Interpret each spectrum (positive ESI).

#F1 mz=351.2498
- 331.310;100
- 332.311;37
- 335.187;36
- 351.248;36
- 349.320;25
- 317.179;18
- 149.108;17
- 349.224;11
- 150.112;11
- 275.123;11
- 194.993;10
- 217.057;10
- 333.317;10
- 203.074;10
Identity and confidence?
Composition C19H36NaO4+; not identified further. Another ion of the same compound would help confirm this. Some main peaks are unassigned, so the spectrum may be mixed. Observed at 6.4 min.

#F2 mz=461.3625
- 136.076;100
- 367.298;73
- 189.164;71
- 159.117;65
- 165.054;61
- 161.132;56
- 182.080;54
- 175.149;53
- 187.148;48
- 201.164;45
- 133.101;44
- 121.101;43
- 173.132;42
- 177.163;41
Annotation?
Unknown. Observed at 6.1 min.

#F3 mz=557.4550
- 557.455;100 C36H61O4+ precursor
- 521.434;17 C36H57O2+ loss of 2 H2O
- 539.444;13 C36H59O3+ loss of H2O
- 161.132;11 C12H17+
- 175.148;10 C13H19+
- 187.147;7 C14H19+
- 317.247;7 C21H33O2+
- 119.086;7 C9H11+
- 303.230;7 C20H31O2+
- 201.163;7 C15H21+
- 189.162;6 C14H21+
- 522.437;6
- 173.132;6 C13H17+
- 540.448;6
What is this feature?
Best ion formula, uncertain: C36H61O4+. Confidence 0.81. Observed at 6.5 min.

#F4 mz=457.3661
- 197.118;100 C11H17O3+
- 155.010;71
- 211.134;61 C12H19O3+
- 98.986;32
- 187.147;17 C14H19+
- 189.162;14 C14H21+
- 198.121;14
- 455.312;14
- 203.180;13 C15H23+
- 175.146;13 C13H19+
- 159.114;13
- 183.102;11 C10H15O3+
- 109.102;11 C8H13+
- 441.253;10
What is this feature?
Best ion formula, uncertain: C30H49O3+. Confidence 0.80. Observed at 6.5 min.

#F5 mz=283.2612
- 107.085;100 C8H11+
- 135.117;88 C10H15+
- 121.101;81 C9H13+
- 95.086;52 C7H11+
- 93.070;47 C7H9+
- 109.101;43 C8H13+
- 149.132;42 C11H17+
- 97.063;38 C6H9O+
- 91.054;25 C7H7+
- 111.080;24 C7H11O+
- 125.095;23 C8H13O+
- 177.163;22
- 247.240;20 C18H31+ loss of 2 H2O
- 97.101;19 C7H13+
Best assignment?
Likely formula C18H34O2 ([M+H]+, ion C18H35O2+). Class: Fatty Acyls. Confidence 0.87. Observed at 7.1 min.

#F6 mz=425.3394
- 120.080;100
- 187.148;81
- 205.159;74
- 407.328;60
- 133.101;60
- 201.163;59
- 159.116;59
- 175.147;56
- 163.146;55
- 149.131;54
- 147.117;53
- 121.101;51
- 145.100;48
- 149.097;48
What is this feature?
Mass differences fit H2O to 407.328. Small ions: 121.101 C9H13+. Ranked ion formulas (unconfirmed): C24H45N2O4+ 0.14. Observed at 7.0 min.

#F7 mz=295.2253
- 151.111;100 C10H15O+
- 93.071;61 C7H9+
- 179.143;57 C12H19O+
- 91.056;56
- 107.085;51 C8H11+
- 105.070;37 C8H9+
- 95.085;33 C7H11+
- 119.087;33 C9H11+
- 135.115;32 C10H15+
- 109.101;29 C8H13+
- 163.111;29 C11H15O+
- 133.100;25 C10H13+
- 95.049;24 C6H7O+
- 277.213;20 C18H29O2+ loss of H2O
Identity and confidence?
Likely formula C18H30O3 ([M+H]+, ion C18H31O3+). Confidence 0.81. Observed at 6.7 min.

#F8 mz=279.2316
- 95.086;100 C7H11+
- 109.102;39 C8H13+
- 105.072;37
- 107.087;27
- 119.087;25 C9H11+
- 79.056;19
- 131.083;19 C10H11+
- 93.069;18 C7H9+
- 145.101;17 C11H13+
- 139.114;16
- 81.072;15
- 121.101;14 C9H13+
- 107.050;12 C7H7O+
- 279.234;12 C18H31O2+ precursor
What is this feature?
Best ion formula, uncertain: C18H31O2+. This scan alone may not settle the call. Confidence 0.88. Observed at 6.3 min.

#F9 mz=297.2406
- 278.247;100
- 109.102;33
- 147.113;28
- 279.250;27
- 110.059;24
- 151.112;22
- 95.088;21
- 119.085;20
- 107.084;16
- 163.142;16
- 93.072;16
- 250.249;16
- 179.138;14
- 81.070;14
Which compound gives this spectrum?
Best ion formula, uncertain: C18H33O3+. Some main peaks are unassigned, so the spectrum may be mixed. Observed at 6.9 min.

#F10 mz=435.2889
- 139.051;100 C6H7N2O2+
- 435.288;47 C24H39N2O5+ precursor
- 121.041;15 C6H5N2O+
- 417.277;13 C24H37N2O4+ loss of H2O
- 125.097;6 C8H13O+
- 140.055;6
- 97.103;3
- 418.281;3
- 189.114;2
- 107.088;2
Which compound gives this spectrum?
Likely formula C24H38N2O5 ([M+H]+, ion C24H39N2O5+). Confidence 0.83. Observed at 5.3 min.
Chance of each structure for C24H38N2O5 [M+H]+: O=C(O)CCCCCCCCCCCCCCCCC(=O)Nc1ncccc1C(=O)O (in silico), p=0.11; something else, p=0.89

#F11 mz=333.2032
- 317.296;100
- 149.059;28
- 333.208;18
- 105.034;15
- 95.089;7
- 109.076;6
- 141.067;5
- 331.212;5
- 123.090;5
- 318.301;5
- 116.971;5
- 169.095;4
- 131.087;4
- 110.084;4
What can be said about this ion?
Best ion formula, uncertain: C18H30NaO4+. Another ion of the same compound would help confirm this. Some main peaks are unassigned, so the spectrum may be mixed. Observed at 6.3 min.

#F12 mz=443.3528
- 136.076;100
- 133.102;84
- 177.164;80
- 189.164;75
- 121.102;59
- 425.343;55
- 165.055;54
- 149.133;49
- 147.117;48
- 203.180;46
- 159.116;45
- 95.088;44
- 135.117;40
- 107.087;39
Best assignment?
Mass differences fit H2O to 425.343. Small ions: 149.133 C11H17+, 135.117 C10H15+, 121.102 C9H13+, 107.087 C8H11+. Ranked ion formulas (unconfirmed): C23H47N4O4+ 0.14. Observed at 6.1 min.

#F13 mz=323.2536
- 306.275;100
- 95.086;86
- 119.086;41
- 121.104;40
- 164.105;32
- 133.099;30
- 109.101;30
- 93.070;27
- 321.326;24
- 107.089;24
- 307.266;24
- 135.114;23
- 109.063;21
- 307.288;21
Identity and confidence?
Best ion formula, uncertain: C20H35O3+. Some main peaks are unassigned, so the spectrum may be mixed. Observed at 7.1 min.

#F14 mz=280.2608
- 109.101;100 C8H13+
- 105.070;97 C8H9+
- 95.085;95 C7H11+
- 119.085;61 C9H11+
- 147.115;43 C11H15+
- 107.085;41 C8H11+
- 133.100;39 C10H13+
- 123.116;35 C9H15+
- 161.131;32
- 93.070;30 C7H9+
- 175.145;27
- 245.222;27
- 263.236;27 C18H31O+ loss of NH3
- 121.100;27 C9H13+
Annotation?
Tentatively the lipid FA 18:2 amide (C18H33NO, [M+H]+). Confidence 0.63. Observed at 7.4 min.

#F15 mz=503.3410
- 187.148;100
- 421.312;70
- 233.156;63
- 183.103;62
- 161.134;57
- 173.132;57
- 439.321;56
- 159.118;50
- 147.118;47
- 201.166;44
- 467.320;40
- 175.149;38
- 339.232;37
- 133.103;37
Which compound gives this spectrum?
Mass differences fit 2 H2O to 467.320. Observed at 5.4 min.

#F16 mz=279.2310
- 95.086;100 C7H11+
- 107.085;34 C8H11+
- 81.070;33 C6H9+
- 109.102;33 C8H13+
- 93.071;29 C7H9+
- 121.102;26 C9H13+
- 131.086;24 C10H11+
- 91.054;21 C7H7+
- 119.086;17 C9H11+
- 105.071;16 C8H9+
- 135.118;13 C10H15+
- 133.101;13 C10H13+
- 123.080;11 C8H11O+
- 110.106;11
What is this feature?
Likely the lipid FA 18:3 (C18H30O2, [M+H]+). Confidence 0.78. Observed at 6.3 min.

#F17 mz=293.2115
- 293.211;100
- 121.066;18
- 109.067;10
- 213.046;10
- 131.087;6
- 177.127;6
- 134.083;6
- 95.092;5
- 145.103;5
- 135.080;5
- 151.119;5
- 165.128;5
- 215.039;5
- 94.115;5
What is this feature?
Unknown. Observed at 6.0 min.

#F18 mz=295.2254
- 151.111;100 C10H15O+
- 179.142;69 C12H19O+
- 93.071;63 C7H9+
- 91.055;50 C7H7+
- 95.086;43 C7H11+
- 107.086;42 C8H11+
- 105.070;41 C8H9+
- 119.086;40 C9H11+
- 135.117;31 C10H15+
- 109.101;31 C8H13+
- 133.101;26 C10H13+
- 161.131;26 C12H17+
- 163.111;23 C11H15O+
- 121.101;22 C9H13+
Which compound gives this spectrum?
Likely formula C18H30O3 ([M+H]+, ion C18H31O3+). Confidence 0.82. Observed at 6.6 min.

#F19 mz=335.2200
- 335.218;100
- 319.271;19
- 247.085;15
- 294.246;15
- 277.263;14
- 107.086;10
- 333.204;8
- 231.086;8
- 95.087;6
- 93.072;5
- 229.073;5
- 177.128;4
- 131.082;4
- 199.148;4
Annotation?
Small ions: 107.086 C8H11+, 95.087 C7H11+. Observed at 5.8 min.

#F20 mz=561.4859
- 561.484;100 C36H65O4+ precursor
- 217.193;15 C16H25+
- 419.387;13 C28H51O2+
- 120.079;12
- 165.160;12
- 109.101;11 C8H13+
- 525.465;11 C36H61O2+ loss of 2 H2O
- 445.408;11
- 147.115;11 C11H15+
- 95.089;10
- 543.470;10 C36H63O3+ loss of H2O
- 195.141;9
- 321.278;9 C21H37O2+
- 449.360;9 C28H49O4+
What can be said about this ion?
Best ion formula, uncertain: C36H65O4+. Confidence 0.52. Observed at 6.7 min.

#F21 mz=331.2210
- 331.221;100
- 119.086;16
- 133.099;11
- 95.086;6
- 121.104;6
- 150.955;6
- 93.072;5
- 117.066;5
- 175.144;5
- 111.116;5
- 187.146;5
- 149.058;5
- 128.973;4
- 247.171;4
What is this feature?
Composition C19H32NaO3+; not identified further. Another ion of the same compound would help confirm this. Observed at 7.6 min.

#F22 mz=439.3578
- 299.258;100
- 136.076;77
- 203.179;70 C15H23+
- 189.164;62 C14H21+
- 165.055;59
- 201.164;45 C15H21+
- 182.082;39
- 437.348;34
- 191.180;31 C14H23+
- 107.086;27 C8H11+
- 158.093;27
- 149.133;25 C11H17+
- 135.117;25 C10H15+
- 205.196;24 C15H25+
Identity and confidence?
Best ion formula, uncertain: C30H47O2+. Confidence 0.84. Observed at 6.0 min.

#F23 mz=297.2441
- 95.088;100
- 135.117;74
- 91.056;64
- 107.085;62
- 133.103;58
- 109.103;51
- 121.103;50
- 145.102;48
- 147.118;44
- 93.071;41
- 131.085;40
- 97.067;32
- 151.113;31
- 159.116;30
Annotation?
Composition C18H33O3+; not identified further. Observed at 5.6 min.

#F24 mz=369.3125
- 351.301;100 C21H39N2O2+ loss of H2O
- 321.290;72 C20H37N2O+ loss of CH4O2
- 352.306;28
- 247.083;23
- 322.292;16
- 231.091;15
- 351.188;15
- 287.117;13
- 109.076;13 C6H9N2+
- 288.122;12
- 267.095;11
- 353.304;11
- 285.095;10
- 273.105;10
Which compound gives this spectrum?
Likely formula C21H40N2O3 ([M+H]+, ion C21H41N2O3+). This scan alone may not settle the call. Confidence 0.76. Observed at 5.9 min.

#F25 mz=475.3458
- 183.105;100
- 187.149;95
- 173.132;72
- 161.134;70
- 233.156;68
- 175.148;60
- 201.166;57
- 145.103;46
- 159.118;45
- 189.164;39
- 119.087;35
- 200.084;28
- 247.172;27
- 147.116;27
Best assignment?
No annotation. Observed at 5.3 min.

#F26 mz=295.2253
- 151.111;100 C10H15O+
- 91.055;38 C7H7+
- 105.070;36 C8H9+
- 163.111;35 C11H15O+
- 93.071;29 C7H9+
- 277.215;25 C18H29O2+ loss of H2O
- 107.086;24 C8H11+
- 119.086;24 C9H11+
- 109.102;21 C8H13+
- 95.086;21 C7H11+
- 133.100;20 C10H13+
- 153.126;18 C10H17O+
- 179.142;18 C12H19O+
- 161.131;18 C12H17+
What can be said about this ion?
Likely formula C18H30O3 ([M+H]+, ion C18H31O3+). Confidence 0.81. Observed at 6.7 min.

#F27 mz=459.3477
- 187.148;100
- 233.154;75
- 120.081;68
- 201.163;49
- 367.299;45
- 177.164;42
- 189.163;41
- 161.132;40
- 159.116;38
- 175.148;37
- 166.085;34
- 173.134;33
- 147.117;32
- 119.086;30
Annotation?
Unknown. Observed at 6.1 min.

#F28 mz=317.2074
- 317.208;100 C18H30NaO3+ precursor
- 109.100;56 C8H13+
- 133.100;28 C10H13+
- 175.149;26 C13H19+
- 123.117;24 C9H15+
- 93.073;21
- 147.116;21
- 107.086;20 C8H11+
- 121.099;19
- 263.231;19
- 95.087;18
- 161.134;17
- 163.150;16
- 119.086;13 C9H11+
Identity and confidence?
Tentatively the lipid FA 18:3;O (C18H30O3, [M+Na]+). Another ion of the same compound would help confirm this. Confidence 0.52. Observed at 6.6 min.

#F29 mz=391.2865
- 355.265;100 C24H35O2+ loss of 2 H2O
- 159.119;93
- 133.102;69 C10H13+
- 145.102;47 C11H13+
- 373.279;32
- 105.072;30
- 213.164;27 C16H21+
- 187.150;26
- 215.179;26 C16H23+
- 135.113;24
- 131.087;24
- 389.252;23
- 147.118;23 C11H15+
- 173.130;23 C13H17+
Identity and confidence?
Likely formula C24H38O4 ([M+H]+, ion C24H39O4+). Confidence 0.78. Observed at 5.5 min.
Chance of each structure: CC(CCC(=O)O)C1CCC2C3CC(=O)C4CC(O)CCC4(C)C3CCC12C as [M+H]+, p=0.16; 3beta,7beta-Dihydroxychol-5-en-24-oic Acid, CC(CCC(=O)O)C1CCC2C3C(O)C=C4CC(O)CCC4(C)C3CCC12C as [M+H]+, p=0.06; Muricholic acid, CC(CCC(=O)O)C1CCC2C3C(O)C(O)C4CC(O)CCC4(C)C3CCC12C as [M+H-H2O]+, p=0.04; 12alpha-hydroxy-3-oxo-5beta-cholan-24-oate, CC(CCC(=O)O)C1CCC2C3CCC4CC(=O)CCC4(C)C3CC(O)C12C as [M+H]+, p=0.04; something else, p=0.70

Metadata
Organism: Mus musculus
Acquired on: impact
Run details: extract: methanol-water (1:1); health: healthy; method: C18 RP-UHPLC, Bruker Maxis Impact, positive ESI; material: caecum tissue
Data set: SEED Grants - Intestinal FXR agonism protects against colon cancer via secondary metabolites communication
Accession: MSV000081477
